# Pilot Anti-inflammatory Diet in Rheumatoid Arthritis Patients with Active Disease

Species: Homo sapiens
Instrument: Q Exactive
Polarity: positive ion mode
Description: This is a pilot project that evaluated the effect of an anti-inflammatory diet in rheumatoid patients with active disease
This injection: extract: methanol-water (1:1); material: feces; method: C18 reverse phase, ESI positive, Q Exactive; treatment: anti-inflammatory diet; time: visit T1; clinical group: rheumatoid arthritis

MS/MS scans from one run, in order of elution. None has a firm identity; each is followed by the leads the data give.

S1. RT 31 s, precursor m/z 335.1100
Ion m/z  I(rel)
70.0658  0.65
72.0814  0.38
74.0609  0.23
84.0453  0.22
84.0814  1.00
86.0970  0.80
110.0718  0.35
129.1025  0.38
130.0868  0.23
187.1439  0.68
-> Low-mass fragments fit 130.0868 C6H12NO2+, 129.1025 C6H13N2O+, 86.0970 C5H12N+, 84.0814 C5H10N+, 74.0609 C3H8NO+, 72.0814 C4H10N+, 70.0658 C4H8N+. Commonly read as 86.0970 (leucine or isoleucine immonium), 84.0814 (lysine or pipecolate immonium), 70.0658 (proline immonium), though other structures fit.

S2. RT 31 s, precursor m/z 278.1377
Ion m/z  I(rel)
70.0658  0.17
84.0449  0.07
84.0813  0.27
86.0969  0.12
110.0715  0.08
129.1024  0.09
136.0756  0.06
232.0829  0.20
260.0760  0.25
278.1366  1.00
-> Low-mass fragments fit 129.1024 C6H13N2O+, 110.0715 C5H8N3+, 86.0969 C5H12N+, 84.0813 C5H10N+, 84.0449 C4H6NO+, 70.0658 C4H8N+. Commonly read as 110.0715 (histidine immonium), 86.0969 (leucine or isoleucine immonium), 84.0813 (lysine or pipecolate immonium), though other structures fit.

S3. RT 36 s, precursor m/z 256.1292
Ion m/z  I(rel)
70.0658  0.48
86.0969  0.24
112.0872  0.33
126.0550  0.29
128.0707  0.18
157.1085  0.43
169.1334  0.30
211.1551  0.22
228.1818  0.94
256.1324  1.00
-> Low-mass fragments fit 128.0707 C6H10NO2+, 126.0550 C6H8NO2+, 112.0872 C5H10N3+, 86.0969 C5H12N+, 70.0658 C4H8N+. Commonly read as 86.0969 (leucine or isoleucine immonium), 70.0658 (proline immonium), though other structures fit.

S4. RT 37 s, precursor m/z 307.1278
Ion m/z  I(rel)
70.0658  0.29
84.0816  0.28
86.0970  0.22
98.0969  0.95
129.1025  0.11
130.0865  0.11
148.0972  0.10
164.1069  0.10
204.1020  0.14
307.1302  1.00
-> Formula candidates: C15H19N2O5+, score 0.86. The first would be C15H18N2O5 as [M+H]+. If C15H19N2O5+: assigned ions: 204.1020 C12H14NO2+, 164.1069 C10H14NO+, 148.0972 C6H14NO3+, 130.0865 C6H12NO2+, 129.1025 C6H13N2O+, 98.0969 C6H12N+, 86.0970 C5H12N+, 84.0816 C5H10N+, 70.0658 C4H8N+.

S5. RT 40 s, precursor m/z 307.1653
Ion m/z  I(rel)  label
70.0660  0.21  C4H8N+
84.0812  0.27  C5H10N+
86.0971  0.14  C5H12N+
98.0969  0.60  C6H12N+
100.0762  0.28  C5H10NO+
130.0865  0.10  C6H12NO2+
148.0975  0.15  C6H14NO3+
204.1020  0.10  C12H14NO2+
207.1141  0.22  C11H15N2O2+
307.1674  1.00  precursor
-> Best ion formula, uncertain: C16H23N2O4+. This scan alone may not settle the call.

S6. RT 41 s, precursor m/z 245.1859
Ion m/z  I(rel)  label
72.0814  0.20  C4H10N+ (piece *CCCCN)
84.0813  0.10  C5H10N+
86.0970  0.08  C5H12N+ (piece *CCCCCN)
96.0814  0.08  C6H10N+
114.0916  0.85  C6H12NO+ (piece *C(=O)CCCCCN)
129.1024  0.10  C6H13N2O+ (piece *NC(=O)CCCCCN)
132.1020  0.27  C6H14NO2+ (piece *NCCCCCC(=O)O)
227.1757  0.12  C12H23N2O2+ (H2O lost)
228.1593  0.78  C12H22NO3+ (NH3 lost)
245.1859  1.00  precursor
-> Likely N-(6-aminohexanoyl)-6-aminohexanoic acid, NCCCCCC(=O)NCCCCCC(=O)O (C12H24N2O3, [M+H]+).
Possible structures for C12H24N2O3 [M+H]+ (probability): N-(6-aminohexanoyl)-6-aminohexanoic acid, NCCCCCC(=O)NCCCCCC(=O)O, p=72%; none of these, p=28%

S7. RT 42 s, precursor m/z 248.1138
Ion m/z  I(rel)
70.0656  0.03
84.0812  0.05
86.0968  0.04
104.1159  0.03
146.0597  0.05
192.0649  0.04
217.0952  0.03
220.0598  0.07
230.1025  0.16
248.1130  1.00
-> Low-mass fragments fit 86.0968 C5H12N+, 84.0812 C5H10N+, 70.0656 C4H8N+. Commonly read as 86.0968 (leucine or isoleucine immonium), 84.0812 (lysine or pipecolate immonium), 70.0656 (proline immonium), though other structures fit.

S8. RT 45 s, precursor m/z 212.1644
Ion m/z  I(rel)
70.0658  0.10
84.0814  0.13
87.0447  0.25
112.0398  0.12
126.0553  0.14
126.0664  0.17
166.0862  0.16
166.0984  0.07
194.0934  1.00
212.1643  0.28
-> Best ion formula, uncertain: C12H22NO2+.
